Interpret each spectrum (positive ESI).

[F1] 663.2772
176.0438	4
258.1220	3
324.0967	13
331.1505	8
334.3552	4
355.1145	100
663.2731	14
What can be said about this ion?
Tentative formulas, best first: C35H44NaO11+ (89% of fragment height). RT = 7.0 min

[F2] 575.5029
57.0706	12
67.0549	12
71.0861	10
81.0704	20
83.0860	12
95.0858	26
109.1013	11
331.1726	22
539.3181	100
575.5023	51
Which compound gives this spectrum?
Tentative composition C37H67O4+. A better scan would help confirm this. RT = 7.1 min

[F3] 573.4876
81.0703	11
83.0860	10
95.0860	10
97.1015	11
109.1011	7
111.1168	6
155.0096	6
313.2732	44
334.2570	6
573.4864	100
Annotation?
Tentative composition C37H65O4+. RT = 7.2 min.
Fragment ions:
81.0703 C6H9+
83.0860 C6H11+
95.0860 C7H11+
97.1015 C7H13+
109.1011 C8H13+
111.1168 C8H15+
313.2732 C19H37O3+
573.4864 C37H65O4+ precursor

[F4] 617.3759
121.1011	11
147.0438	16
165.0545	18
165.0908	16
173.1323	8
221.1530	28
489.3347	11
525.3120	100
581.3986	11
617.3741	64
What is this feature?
Fragments with one fitting formula: 173.1323 C13H17+, 121.1011 C9H13+. RT = 7.5 min

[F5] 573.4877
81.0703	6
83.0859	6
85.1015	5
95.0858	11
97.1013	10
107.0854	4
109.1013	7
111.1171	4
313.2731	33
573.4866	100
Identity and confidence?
Tentative composition C37H65O4+. RT = 7.2 min.
Fragment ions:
81.0703 C6H9+
83.0859 C6H11+
85.1015 C6H13+
95.0858 C7H11+
97.1013 C7H13+
107.0854 C8H11+
109.1013 C8H13+
111.1171 C8H15+
313.2731 C19H37O3+
573.4866 C37H65O4+ precursor

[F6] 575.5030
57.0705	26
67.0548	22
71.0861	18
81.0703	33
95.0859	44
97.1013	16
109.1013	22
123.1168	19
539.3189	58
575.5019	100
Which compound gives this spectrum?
Composition C37H67O4+; not identified further. RT = 7.1 min.
Fragment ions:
57.0705 C4H9+
67.0548 C5H7+
71.0861 C5H11+
81.0703 C6H9+
95.0859 C7H11+
97.1013 C7H13+
109.1013 C8H13+
123.1168 C9H15+
575.5019 C37H67O4+ precursor

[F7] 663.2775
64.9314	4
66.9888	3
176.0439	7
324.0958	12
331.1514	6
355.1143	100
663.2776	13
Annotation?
Tentative formulas, best first: C35H44NaO11+ (83% of fragment height). RT = 7.0 min

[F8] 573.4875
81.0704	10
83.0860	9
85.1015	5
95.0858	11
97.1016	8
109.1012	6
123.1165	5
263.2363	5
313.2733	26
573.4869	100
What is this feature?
Tentative composition C37H65O4+. RT = 7.3 min.
Fragment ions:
81.0704 C6H9+
83.0860 C6H11+
85.1015 C6H13+
95.0858 C7H11+
97.1016 C7H13+
109.1012 C8H13+
123.1165 C9H15+
263.2363 C18H31O+
313.2733 C19H37O3+
573.4869 C37H65O4+ precursor

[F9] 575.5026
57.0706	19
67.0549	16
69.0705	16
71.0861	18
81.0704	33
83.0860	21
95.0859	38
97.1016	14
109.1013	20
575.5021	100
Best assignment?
C37H67O4+; most likely C37H68O5 as [M+H-H2O]+. No structure assigned. RT = 7.4 min.
Fragment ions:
57.0706 C4H9+
67.0549 C5H7+
69.0705 C5H9+
71.0861 C5H11+
81.0704 C6H9+
83.0860 C6H11+
95.0859 C7H11+
97.1016 C7H13+
109.1013 C8H13+
575.5021 C37H67O4+ precursor

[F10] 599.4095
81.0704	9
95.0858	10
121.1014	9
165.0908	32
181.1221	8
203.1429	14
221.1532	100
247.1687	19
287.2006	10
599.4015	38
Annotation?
Tentative composition C40H55O4+. RT = 7.5 min.
Fragment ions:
81.0704 C6H9+
95.0858 C7H11+
121.1014 C9H13+
165.0908 C10H13O2+
181.1221 C11H17O2+
203.1429 C14H19O+
221.1532 C14H21O2+
247.1687 C16H23O2+
287.2006 C19H27O2+

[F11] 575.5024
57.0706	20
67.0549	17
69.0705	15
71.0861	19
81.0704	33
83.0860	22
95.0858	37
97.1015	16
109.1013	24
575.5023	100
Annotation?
C37H67O4+; most likely C37H68O5 as [M+H-H2O]+. No structure assigned. RT = 7.5 min.
Fragment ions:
57.0706 C4H9+
67.0549 C5H7+
69.0705 C5H9+
71.0861 C5H11+
81.0704 C6H9+
83.0860 C6H11+
95.0858 C7H11+
97.1015 C7H13+
109.1013 C8H13+
575.5023 C37H67O4+ precursor

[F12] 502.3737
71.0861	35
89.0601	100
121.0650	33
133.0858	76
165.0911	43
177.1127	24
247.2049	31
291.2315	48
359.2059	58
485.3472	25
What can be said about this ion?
Tentatively CCCCCCCCCc1ccc(OCCOCCOCCOCCOCCOCCO)cc1 or a related isomer (C27H48O7, [M+NH4]+). Likely class: Benzene and substituted derivatives. RT = 7.3 min.
Fragment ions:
71.0861 C5H11+
121.0650 C8H9O+
165.0911 C10H13O2+
247.2049 C17H27O+
359.2059 C18H31O7+
485.3472 C27H49O7+ (loss of NH3)
Chance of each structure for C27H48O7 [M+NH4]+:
CCCCCCC(C)(C)c1ccc(OCCOCCOCCOCCOCCOCCO)cc1: 21%
CCCCCCCCCc1ccc(OCCOCCOCCOCCOCCOCCO)cc1: 14%
none of these: 65%

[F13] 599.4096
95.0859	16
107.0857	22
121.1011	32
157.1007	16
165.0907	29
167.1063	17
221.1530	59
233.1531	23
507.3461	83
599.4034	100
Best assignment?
Tentative formulas, best first: C40H55O4+ (100% of fragment height). The first would be C40H54O4 as [M+H]+. Under C40H55O4+: peaks explained: 507.3461 C33H47O4+, 233.1531 C15H21O2+, 221.1530 C14H21O2+, 167.1063 C10H15O2+, 165.0907 C10H13O2+, 157.1007 C12H13+, 121.1011 C9H13+, 107.0857 C8H11+, 95.0859 C7H11+. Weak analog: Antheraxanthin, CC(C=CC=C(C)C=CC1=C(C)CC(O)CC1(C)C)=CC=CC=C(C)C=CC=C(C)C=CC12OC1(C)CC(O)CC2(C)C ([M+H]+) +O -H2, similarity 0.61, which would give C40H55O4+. RT = 7.3 min

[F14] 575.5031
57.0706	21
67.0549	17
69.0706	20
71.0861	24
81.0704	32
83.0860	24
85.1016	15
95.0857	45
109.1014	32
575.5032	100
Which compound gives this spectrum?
C37H67O4+; most likely C37H68O5 as [M+H-H2O]+. No structure assigned. RT = 7.1 min.
Fragment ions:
57.0706 C4H9+
67.0549 C5H7+
69.0706 C5H9+
71.0861 C5H11+
81.0704 C6H9+
83.0860 C6H11+
85.1016 C6H13+
95.0857 C7H11+
109.1014 C8H13+
575.5032 C37H67O4+ precursor

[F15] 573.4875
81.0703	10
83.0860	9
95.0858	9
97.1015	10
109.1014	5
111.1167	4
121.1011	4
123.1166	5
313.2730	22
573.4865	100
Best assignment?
Tentative composition C37H65O4+. RT = 7.3 min.
Fragment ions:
81.0703 C6H9+
83.0860 C6H11+
95.0858 C7H11+
97.1015 C7H13+
109.1014 C8H13+
111.1167 C8H15+
121.1011 C9H13+
123.1166 C9H15+
313.2730 C19H37O3+
573.4865 C37H65O4+ precursor

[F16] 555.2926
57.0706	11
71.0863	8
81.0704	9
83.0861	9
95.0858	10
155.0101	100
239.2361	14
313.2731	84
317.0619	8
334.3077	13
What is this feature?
Likely the lipid LPI 16:0 (C25H49O12P, [M+H-H2O]+). RT = 7.0 min.
Fragment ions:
57.0706 C4H9+
71.0863 C5H11+
81.0704 C6H9+
83.0861 C6H11+
95.0858 C7H11+
155.0101 C3H8O5P+
239.2361 C16H31O+
313.2731 C19H37O3+

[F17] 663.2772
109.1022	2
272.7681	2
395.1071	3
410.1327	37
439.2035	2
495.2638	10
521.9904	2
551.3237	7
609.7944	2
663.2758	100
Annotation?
C32H48KO12+; most likely C32H48O12 as [M+K]+. No structure assigned. This ion alone may not settle the call. RT = 7.5 min.
Fragment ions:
410.1327 C18H27KO8+•
663.2758 C32H48KO12+ precursor

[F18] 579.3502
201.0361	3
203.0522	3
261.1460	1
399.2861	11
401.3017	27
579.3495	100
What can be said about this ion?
Tentative composition C27H56KO10+. This ion alone may not settle the call. RT = 7.2 min

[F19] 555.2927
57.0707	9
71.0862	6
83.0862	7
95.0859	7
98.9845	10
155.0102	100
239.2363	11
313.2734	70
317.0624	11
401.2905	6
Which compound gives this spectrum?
Likely the lipid LPI 16:0 (C25H49O12P, [M+H-H2O]+). RT = 7.0 min.
Fragment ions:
57.0707 C4H9+
71.0862 C5H11+
83.0862 C6H11+
95.0859 C7H11+
98.9845 H4O4P+
155.0102 C3H8O5P+
239.2363 C16H31O+
313.2734 C19H37O3+
317.0624 C9H18O10P+
401.2905 C22H41O6+

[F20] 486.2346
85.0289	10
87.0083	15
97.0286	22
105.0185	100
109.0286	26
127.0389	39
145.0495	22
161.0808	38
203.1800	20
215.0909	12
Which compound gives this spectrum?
Fragments with one fitting formula: 161.0808 C7H13O4+, 145.0495 C6H9O4+, 127.0389 C6H7O3+, 109.0286 C6H5O2+, 105.0185 C3H5O4+, 97.0286 C5H5O2+. RT = 7.2 min

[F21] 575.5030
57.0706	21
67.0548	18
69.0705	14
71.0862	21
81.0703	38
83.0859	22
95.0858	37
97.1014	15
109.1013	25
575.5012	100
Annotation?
C37H67O4+; most likely C37H68O5 as [M+H-H2O]+. No structure assigned. RT = 7.0 min.
Fragment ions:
57.0706 C4H9+
67.0548 C5H7+
69.0705 C5H9+
71.0862 C5H11+
81.0703 C6H9+
83.0859 C6H11+
95.0858 C7H11+
97.1014 C7H13+
109.1013 C8H13+
575.5012 C37H67O4+ precursor

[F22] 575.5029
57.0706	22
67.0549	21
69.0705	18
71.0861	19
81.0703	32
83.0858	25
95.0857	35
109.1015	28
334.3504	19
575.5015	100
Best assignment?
C37H67O4+; most likely C37H68O5 as [M+H-H2O]+. No structure assigned. RT = 7.1 min.
Fragment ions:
57.0706 C4H9+
67.0549 C5H7+
69.0705 C5H9+
71.0861 C5H11+
81.0703 C6H9+
83.0858 C6H11+
95.0857 C7H11+
109.1015 C8H13+
575.5015 C37H67O4+ precursor

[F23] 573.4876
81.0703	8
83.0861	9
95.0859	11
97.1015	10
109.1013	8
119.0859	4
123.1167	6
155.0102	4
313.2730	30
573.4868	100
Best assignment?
Tentative composition C37H65O4+. RT = 7.2 min.
Fragment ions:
81.0703 C6H9+
83.0861 C6H11+
95.0859 C7H11+
97.1015 C7H13+
109.1013 C8H13+
119.0859 C9H11+
123.1167 C9H15+
313.2730 C19H37O3+
573.4868 C37H65O4+ precursor

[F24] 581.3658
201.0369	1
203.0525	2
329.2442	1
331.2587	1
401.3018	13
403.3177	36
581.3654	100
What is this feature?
Tentative formulas, best first: C30H54NaO9+ (94% of fragment height). RT = 6.9 min

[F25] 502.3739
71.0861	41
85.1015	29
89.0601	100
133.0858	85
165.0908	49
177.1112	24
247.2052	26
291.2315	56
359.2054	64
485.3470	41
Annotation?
Tentatively CCCCCCCCCc1ccc(OCCOCCOCCOCCOCCOCCO)cc1 or a related isomer (C27H48O7, [M+NH4]+). RT = 7.4 min.
Fragment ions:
71.0861 C5H11+
85.1015 C6H13+
165.0908 C10H13O2+
247.2052 C17H27O+
359.2054 C18H31O7+
485.3470 C27H49O7+ (loss of NH3)
Chance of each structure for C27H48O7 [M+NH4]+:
CCCCCCC(C)(C)c1ccc(OCCOCCOCCOCCOCCOCCO)cc1: 21%
CCCCCCCCCc1ccc(OCCOCCOCCOCCOCCOCCO)cc1: 14%
none of these: 65%

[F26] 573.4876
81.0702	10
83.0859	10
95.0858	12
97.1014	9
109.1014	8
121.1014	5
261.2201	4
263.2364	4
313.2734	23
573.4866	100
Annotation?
Tentative composition C37H65O4+. RT = 7.3 min.
Fragment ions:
81.0702 C6H9+
83.0859 C6H11+
95.0858 C7H11+
97.1014 C7H13+
109.1014 C8H13+
121.1014 C9H13+
263.2364 C18H31O+
313.2734 C19H37O3+
573.4866 C37H65O4+ precursor

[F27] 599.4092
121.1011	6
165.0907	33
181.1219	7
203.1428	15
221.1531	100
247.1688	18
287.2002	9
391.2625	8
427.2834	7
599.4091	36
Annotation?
Tentative composition C40H55O4+. RT = 7.4 min.
Fragment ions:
121.1011 C9H13+
165.0907 C10H13O2+
181.1219 C11H17O2+
203.1428 C14H19O+
221.1531 C14H21O2+
247.1688 C16H23O2+
287.2002 C19H27O2+
391.2625 C27H35O2+
427.2834 C27H39O4+
599.4091 C40H55O4+ precursor

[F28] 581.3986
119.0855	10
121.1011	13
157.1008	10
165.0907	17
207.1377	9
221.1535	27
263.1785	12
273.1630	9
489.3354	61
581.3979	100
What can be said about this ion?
C40H53O3+; most likely C40H52O3 as [M+H]+. No structure assigned. Likely class: Prenol lipids. RT = 7.5 min.
Fragment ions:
119.0855 C9H11+
121.1011 C9H13+
157.1008 C12H13+
165.0907 C10H13O2+
207.1377 C13H19O2+
221.1535 C14H21O2+
263.1785 C20H23+
273.1630 C21H21+
489.3354 C33H45O3+ (loss of C7H8)
581.3979 C40H53O3+ precursor

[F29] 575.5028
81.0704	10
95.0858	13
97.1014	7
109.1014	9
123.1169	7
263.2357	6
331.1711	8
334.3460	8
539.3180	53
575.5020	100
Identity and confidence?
Tentative composition C37H67O4+. RT = 7.2 min

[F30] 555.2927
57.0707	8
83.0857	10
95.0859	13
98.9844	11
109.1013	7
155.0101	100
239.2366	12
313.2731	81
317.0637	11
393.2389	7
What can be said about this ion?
Likely the lipid LPI 16:0 (C25H49O12P, [M+H-H2O]+). RT = 7.0 min.
Fragment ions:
57.0707 C4H9+
83.0857 C6H11+
95.0859 C7H11+
98.9844 H4O4P+
109.1013 C8H13+
155.0101 C3H8O5P+
239.2366 C16H31O+
313.2731 C19H37O3+
317.0637 C9H18O10P+
393.2389 C19H38O6P+

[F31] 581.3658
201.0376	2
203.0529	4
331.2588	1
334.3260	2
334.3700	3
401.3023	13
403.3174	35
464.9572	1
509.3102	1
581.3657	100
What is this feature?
Mass differences fit C6H12O6 to 401.3023. Tentative formulas, best first: C30H54NaO9+ (61% of fragment height). RT = 7.0 min

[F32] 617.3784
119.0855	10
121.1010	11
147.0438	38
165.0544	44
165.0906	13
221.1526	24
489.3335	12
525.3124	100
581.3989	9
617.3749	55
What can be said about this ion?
Fragments with one fitting formula: 121.1010 C9H13+, 119.0855 C9H11+. RT = 7.5 min

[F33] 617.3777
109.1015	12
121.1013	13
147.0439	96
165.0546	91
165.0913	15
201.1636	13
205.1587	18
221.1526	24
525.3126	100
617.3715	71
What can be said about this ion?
Fragments with one fitting formula: 165.0913 C10H13O2+, 121.1013 C9H13+, 109.1015 C8H13+. RT = 7.5 min

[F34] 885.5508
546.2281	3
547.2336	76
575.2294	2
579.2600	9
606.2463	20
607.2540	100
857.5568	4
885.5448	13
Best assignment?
Tentatively Pheophytin-b, C=Cc1c(C)c2cc3nc(c4c5[nH]c(cc6nc(cc1[nH]2)C(C=O)=C6CC)c(C)c5C(=O)C4C(=O)OC)C(CCC(=O)OCC=C(C)CCCC(C)CCCC(C)CCCC(C)C)C3C or a related isomer (C55H72N4O6, [M+H]+). Likely class: Tetrapyrroles and derivatives. RT = 7.5 min.
Fragment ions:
547.2336 C33H31N4O4+
579.2600 C34H35N4O5+
606.2463 C35H34N4O6+•
607.2540 C35H35N4O6+
885.5448 C55H73N4O6+ precursor
Chance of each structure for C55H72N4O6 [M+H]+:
Pheophytin-b, C=Cc1c(C)c2cc3nc(c4c5[nH]c(cc6nc(cc1[nH]2)C(C=O)=C6CC)c(C)c5C(=O)C4C(=O)OC)C(CCC(=O)OCC=C(C)CCCC(C)CCCC(C)CCCC(C)C)C3C: 67%
none of these: 33%

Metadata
Source: Silphium terebinthinaceum
MS platform: Orbitrap Fusion
Material: leaf
Setting: botanical garden, adult live plants
Data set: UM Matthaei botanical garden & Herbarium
Tags: Plant peptides
Repository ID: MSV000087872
